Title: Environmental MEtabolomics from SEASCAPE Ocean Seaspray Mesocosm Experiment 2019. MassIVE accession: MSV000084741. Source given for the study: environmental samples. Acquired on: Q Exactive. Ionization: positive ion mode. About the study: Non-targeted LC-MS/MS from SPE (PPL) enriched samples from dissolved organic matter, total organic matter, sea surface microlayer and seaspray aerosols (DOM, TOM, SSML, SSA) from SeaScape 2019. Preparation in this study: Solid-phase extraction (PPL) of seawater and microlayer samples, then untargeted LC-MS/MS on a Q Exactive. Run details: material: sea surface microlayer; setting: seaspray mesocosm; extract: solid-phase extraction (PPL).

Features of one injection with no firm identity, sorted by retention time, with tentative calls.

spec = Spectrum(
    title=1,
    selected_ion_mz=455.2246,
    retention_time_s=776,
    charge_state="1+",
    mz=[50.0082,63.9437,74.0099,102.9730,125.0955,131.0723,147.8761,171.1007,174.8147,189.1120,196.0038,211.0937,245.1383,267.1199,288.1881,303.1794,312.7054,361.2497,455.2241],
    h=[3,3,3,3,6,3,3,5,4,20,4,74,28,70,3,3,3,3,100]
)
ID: Tentative composition C21H36NaO9+.
Peaks: 455.2241 precursor | 303.1794 C15H27O6+ | 267.1199 C12H20NaO5+ | 245.1383 C12H21O5+ | 211.0937 C9H16NaO4+ | 189.1120 C9H17O4+ | 171.1007 C9H15O3+ | 125.0955 C8H13O+

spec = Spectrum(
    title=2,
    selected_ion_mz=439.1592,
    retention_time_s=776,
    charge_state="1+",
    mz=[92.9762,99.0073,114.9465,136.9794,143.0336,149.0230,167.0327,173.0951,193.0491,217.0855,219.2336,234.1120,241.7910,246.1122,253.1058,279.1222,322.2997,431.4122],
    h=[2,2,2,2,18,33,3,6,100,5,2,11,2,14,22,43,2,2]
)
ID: C21H27O10+; most likely C21H26O10 as [M+H]+. No structure assigned. (p = 0.76).
Peaks: 279.1222 C15H19O5+ | 253.1058 C13H17O5+ | 217.0855 C13H13O3+ | 193.0491 C10H9O4+ | 173.0951 C12H13O+ | 149.0230 C8H5O3+ | 143.0336 C6H7O4+

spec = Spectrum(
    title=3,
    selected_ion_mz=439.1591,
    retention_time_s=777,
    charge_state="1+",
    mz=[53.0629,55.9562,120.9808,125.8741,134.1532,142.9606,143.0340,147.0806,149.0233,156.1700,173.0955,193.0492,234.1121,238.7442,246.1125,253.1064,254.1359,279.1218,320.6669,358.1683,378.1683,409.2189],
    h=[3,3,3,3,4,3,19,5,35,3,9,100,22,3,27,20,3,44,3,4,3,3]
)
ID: C21H27O10+; most likely C21H26O10 as [M+H]+. No structure assigned. This scan alone may not settle the call. (p = 0.72).
Peaks: 279.1218 C15H19O5+ | 253.1064 C13H17O5+ | 193.0492 C10H9O4+ | 173.0955 C12H13O+ | 149.0233 C8H5O3+ | 147.0806 C10H11O+ | 143.0340 C6H7O4+
